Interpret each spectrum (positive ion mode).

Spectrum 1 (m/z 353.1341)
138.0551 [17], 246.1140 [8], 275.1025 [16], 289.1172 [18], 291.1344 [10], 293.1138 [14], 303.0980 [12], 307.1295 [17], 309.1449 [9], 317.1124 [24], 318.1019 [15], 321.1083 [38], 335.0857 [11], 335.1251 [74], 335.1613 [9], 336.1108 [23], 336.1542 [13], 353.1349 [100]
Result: Composition C16H21N2O7+; not identified further. A better scan would help confirm this. Observed at 122 s.

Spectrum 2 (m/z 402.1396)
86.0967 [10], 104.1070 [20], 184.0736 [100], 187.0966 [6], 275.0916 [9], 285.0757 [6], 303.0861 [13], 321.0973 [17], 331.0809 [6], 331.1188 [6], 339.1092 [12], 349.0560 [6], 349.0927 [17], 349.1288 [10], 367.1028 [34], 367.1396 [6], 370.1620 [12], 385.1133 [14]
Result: Precursor loses NH3 to 385.1133, H2O + NH3 to 367.1028. Formula candidates: C17H24NO10+ (72% of fragment height). Assuming C17H24NO10+: main product ions: 385.1133 C17H21O10+, 367.1028 C17H19O9+, 349.0927 C17H17O8+, 331.0809 C17H15O7+, 321.0973 C16H17O7+, 303.0861 C16H15O6+, 285.0757 C16H13O5+, 275.0916 C15H15O5+, 187.0966 C9H15O4+. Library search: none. Observed at 123 s.

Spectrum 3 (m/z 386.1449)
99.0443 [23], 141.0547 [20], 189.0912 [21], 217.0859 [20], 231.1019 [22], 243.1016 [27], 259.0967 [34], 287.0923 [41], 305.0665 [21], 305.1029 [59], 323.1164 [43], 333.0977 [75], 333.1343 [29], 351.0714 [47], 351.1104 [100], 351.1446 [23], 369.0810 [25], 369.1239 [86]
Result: Ion C17H24NO9+, likely [M+NH4]+ of C17H20O9; structure open. Observed at 131 s.
Annotated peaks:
333.0977 C17H17O7+ loss of 2 H2O + NH3
305.1029 C16H17O6+ loss of CH7NO3
305.0665 C15H13O7+ loss of C2H11NO2
287.0923 C16H15O5+ loss of CH9NO4
259.0967 C15H15O4+ loss of C2H9NO5
243.1016 C15H15O3+ loss of C2H9NO6
231.1019 C14H15O3+ loss of C3H9NO6
217.0859 C13H13O3+ loss of C4H11NO6
189.0912 C12H13O2+ loss of C5H11NO7
141.0547 C7H9O3+
99.0443 C5H7O2+

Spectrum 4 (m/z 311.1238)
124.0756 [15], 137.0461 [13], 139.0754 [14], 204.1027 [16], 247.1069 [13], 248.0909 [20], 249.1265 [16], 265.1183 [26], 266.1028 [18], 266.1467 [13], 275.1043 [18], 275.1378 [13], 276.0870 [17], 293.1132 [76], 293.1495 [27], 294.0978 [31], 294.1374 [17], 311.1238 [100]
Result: Ion C14H19N2O6+, likely [M+H]+ of C14H18N2O6; structure open. Observed at 134 s.
Annotated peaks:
311.1238 C14H19N2O6+ (precursor)
294.0978 C14H16NO6+ loss of NH3
293.1132 C14H17N2O5+ loss of H2O
276.0870 C14H14NO5+ loss of H2O + NH3
266.1028 C13H16NO5+ loss of CH3NO
265.1183 C13H17N2O4+ loss of CH2O2
204.1027 C12H14NO2+ loss of C2H5NO4
139.0754 C8H11O2+ loss of C6H8N2O4
124.0756 C7H10NO+ loss of C7H9NO5

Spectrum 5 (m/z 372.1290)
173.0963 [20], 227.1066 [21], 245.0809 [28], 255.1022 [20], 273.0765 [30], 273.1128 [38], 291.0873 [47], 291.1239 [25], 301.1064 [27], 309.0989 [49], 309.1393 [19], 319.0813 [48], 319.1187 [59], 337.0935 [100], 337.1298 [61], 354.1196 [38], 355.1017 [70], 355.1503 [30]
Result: Composition C16H22NO9+; not identified further. Observed at 135 s.
Annotated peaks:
355.1017 C16H19O9+ loss of NH3
354.1196 C16H20NO8+ loss of H2O
319.0813 C16H15O7+ loss of 2 H2O + NH3
291.0873 C15H15O6+ loss of CH7NO3
273.0765 C15H13O5+ loss of CH9NO4
245.0809 C14H13O4+ loss of C2H9NO5
227.1066 C15H15O2+ loss of CH7NO7
173.0963 C12H13O+ loss of C4H9NO8

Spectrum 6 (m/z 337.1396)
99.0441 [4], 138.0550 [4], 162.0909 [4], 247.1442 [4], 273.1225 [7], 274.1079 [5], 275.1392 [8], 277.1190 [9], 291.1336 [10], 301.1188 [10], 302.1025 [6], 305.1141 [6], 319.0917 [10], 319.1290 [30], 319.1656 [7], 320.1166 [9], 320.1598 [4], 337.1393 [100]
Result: Ion C16H21N2O6+, likely [M+H]+ of C16H20N2O6; structure open. Observed at 135 s.
Annotated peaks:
337.1393 C16H21N2O6+ (precursor)
319.1290 C16H19N2O5+ loss of H2O
305.1141 C15H17N2O5+ loss of CH4O
302.1025 C16H16NO5+ loss of H2O + NH3
301.1188 C16H17N2O4+ loss of 2 H2O
291.1336 C15H19N2O4+ loss of CH2O2
277.1190 C14H17N2O4+ loss of C2H4O2
275.1392 C15H19N2O3+ loss of CH2O3
274.1079 C15H16NO4+ loss of CH5NO2
247.1442 C14H19N2O2+ loss of C2H2O4
162.0909 C10H12NO+ loss of C6H9NO5
138.0550 C7H8NO2+ loss of C9H13NO4
99.0441 C5H7O2+

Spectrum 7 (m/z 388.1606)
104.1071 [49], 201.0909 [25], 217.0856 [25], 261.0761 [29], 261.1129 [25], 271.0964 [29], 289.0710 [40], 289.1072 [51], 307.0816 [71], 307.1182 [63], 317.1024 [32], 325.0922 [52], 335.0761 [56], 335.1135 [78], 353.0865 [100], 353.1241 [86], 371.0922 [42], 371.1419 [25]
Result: Composition C17H26NO9+; not identified further. Observed at 138 s.
Annotated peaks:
353.1241 C17H21O8+ loss of H2O + NH3
335.1135 C17H19O7+ loss of 2 H2O + NH3
325.0922 C15H17O8+ loss of C2H9NO
317.1024 C17H17O6+ loss of H9NO3
307.1182 C16H19O6+ loss of CH7NO3
307.0816 C15H15O7+ loss of C2H11NO2
289.1072 C16H17O5+ loss of CH9NO4
289.0710 C15H13O6+ loss of C2H13NO3
271.0964 C16H15O4+ loss of CH11NO5
261.1129 C15H17O4+ loss of C2H9NO5
261.0761 C14H13O5+ loss of C3H13NO4
201.0909 C13H13O2+ loss of C4H13NO7

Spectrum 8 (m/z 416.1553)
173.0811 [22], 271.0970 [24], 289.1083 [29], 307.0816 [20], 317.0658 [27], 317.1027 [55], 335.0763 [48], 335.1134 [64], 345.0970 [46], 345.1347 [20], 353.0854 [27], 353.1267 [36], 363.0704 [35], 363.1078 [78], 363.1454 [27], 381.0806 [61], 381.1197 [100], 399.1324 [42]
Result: Ion C18H26NO10+, likely [M+NH4]+ of C18H22O10; structure open. Observed at 139 s.
Annotated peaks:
363.1078 C18H19O8+ loss of 2 H2O + NH3
345.0970 C18H17O7+ loss of H9NO3
335.1134 C17H19O7+ loss of CH7NO3
335.0763 C16H15O8+ loss of C2H11NO2
317.1027 C17H17O6+ loss of CH9NO4
317.0658 C16H13O7+ loss of C2H13NO3
307.0816 C15H15O7+ loss of C3H11NO3
289.1083 C16H17O5+ loss of C2H9NO5
271.0970 C16H15O4+ loss of C2H11NO6
173.0811 C8H13O4+

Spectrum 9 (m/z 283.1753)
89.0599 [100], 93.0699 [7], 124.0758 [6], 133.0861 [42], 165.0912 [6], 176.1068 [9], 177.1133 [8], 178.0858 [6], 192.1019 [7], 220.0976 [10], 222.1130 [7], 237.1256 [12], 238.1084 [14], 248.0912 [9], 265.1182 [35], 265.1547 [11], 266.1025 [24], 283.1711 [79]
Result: By mass alone: 133.0861 C6H13O3+, 124.0758 C7H10NO+, 89.0599 C4H9O2+. Commonly read as 133.0861 (polyethylene glycol unit), 89.0599 (polyethylene glycol unit), though other structures fit. No formula scored well. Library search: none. Observed at 143 s.

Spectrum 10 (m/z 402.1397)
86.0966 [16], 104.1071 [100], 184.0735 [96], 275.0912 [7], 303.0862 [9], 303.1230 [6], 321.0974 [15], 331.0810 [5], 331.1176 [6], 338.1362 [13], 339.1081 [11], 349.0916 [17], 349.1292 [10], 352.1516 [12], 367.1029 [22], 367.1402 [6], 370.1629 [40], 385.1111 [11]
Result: Precursor loses H2O + NH3 to 367.1029. By mass alone: 104.1071 C5H14NO+, 86.0966 C5H12N+. Commonly read as 104.1071 (choline), though other structures fit. No formula scored well. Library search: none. Observed at 146 s.

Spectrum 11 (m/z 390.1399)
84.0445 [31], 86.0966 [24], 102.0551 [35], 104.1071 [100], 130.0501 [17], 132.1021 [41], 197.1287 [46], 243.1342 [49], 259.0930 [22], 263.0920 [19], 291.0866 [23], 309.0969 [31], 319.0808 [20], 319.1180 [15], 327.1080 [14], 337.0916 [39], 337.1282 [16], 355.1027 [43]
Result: Ion formula probably C16H24NO10+. Observed at 148 s.
Annotated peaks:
355.1027 C16H19O9+ loss of H2O + NH3
337.0916 C16H17O8+ loss of 2 H2O + NH3
327.1080 C15H19O8+ loss of CH5NO2
319.0808 C16H15O7+ loss of H9NO3
309.0969 C15H17O7+ loss of CH7NO3
291.0866 C15H15O6+ loss of CH9NO4
263.0920 C14H15O5+ loss of C2H9NO5

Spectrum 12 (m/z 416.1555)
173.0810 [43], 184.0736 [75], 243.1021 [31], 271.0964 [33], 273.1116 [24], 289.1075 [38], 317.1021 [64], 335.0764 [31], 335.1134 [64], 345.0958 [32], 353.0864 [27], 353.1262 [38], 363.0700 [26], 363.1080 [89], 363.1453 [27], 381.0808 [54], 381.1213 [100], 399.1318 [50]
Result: By mass alone: 173.0810 C8H13O4+. No formula scored well. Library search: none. Observed at 149 s.

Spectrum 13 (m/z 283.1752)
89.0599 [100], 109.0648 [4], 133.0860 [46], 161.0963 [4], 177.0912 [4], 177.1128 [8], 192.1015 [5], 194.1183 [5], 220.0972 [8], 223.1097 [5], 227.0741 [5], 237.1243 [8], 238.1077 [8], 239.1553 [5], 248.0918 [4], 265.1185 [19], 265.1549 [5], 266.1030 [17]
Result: Ion C12H27O7+, likely [M+H]+ of C12H26O7; structure open. A better scan would help confirm this. Observed at 149 s.
Annotated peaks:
177.1128 C8H17O4+ loss of C4H10O3
133.0860 C6H13O3+ loss of C6H14O4
109.0648 C7H9O+ loss of C5H18O6
89.0599 C4H9O2+ loss of C8H18O5
Structure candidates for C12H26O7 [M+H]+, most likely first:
Hexaethylene glycol, OCCOCCOCCOCCOCCOCCO: 11%
not listed: 89%

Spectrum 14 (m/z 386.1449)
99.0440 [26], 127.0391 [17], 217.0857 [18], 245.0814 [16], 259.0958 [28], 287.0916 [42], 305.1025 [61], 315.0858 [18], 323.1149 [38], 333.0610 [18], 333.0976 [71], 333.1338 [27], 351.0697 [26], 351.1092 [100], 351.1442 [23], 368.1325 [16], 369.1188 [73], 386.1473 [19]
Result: Ion C17H24NO9+, likely [M+NH4]+ of C17H20O9; structure open. Observed at 150 s.
Annotated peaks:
386.1473 C17H24NO9+ (precursor)
369.1188 C17H21O9+ loss of NH3
333.0976 C17H17O7+ loss of 2 H2O + NH3
315.0858 C17H15O6+ loss of H9NO3
305.1025 C16H17O6+ loss of CH7NO3
287.0916 C16H15O5+ loss of CH9NO4
259.0958 C15H15O4+ loss of C2H9NO5
245.0814 C14H13O4+ loss of C3H11NO5
217.0857 C13H13O3+ loss of C4H11NO6
127.0391 C6H7O3+
99.0440 C5H7O2+

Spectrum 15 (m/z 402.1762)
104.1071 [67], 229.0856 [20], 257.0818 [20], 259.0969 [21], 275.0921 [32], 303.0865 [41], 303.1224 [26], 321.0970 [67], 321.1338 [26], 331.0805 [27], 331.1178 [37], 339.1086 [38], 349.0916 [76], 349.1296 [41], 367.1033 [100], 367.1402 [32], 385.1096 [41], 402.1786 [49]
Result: Ion formula probably C18H28NO9+. Observed at 151 s.
Annotated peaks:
402.1786 C18H28NO9+ (precursor)
367.1402 C18H23O8+ loss of H2O + NH3
339.1086 C16H19O8+ loss of C2H9NO
331.1178 C18H19O6+ loss of H9NO3
321.1338 C17H21O6+ loss of CH7NO3
321.0970 C16H17O7+ loss of C2H11NO2
303.1224 C17H19O5+ loss of CH9NO4
303.0865 C16H15O6+ loss of C2H13NO3
275.0921 C15H15O5+ loss of C3H13NO4
259.0969 C15H15O4+ loss of C3H13NO5
257.0818 C15H13O4+ loss of C3H15NO5

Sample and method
Source given for the study: Ocean Environmental Samples
Acquired on: Q Exactive
Method: Q Exactive
Dataset: 220420 EcoHABMBARI0421 EnvMetabOrbi
Keywords: Ocean
Repository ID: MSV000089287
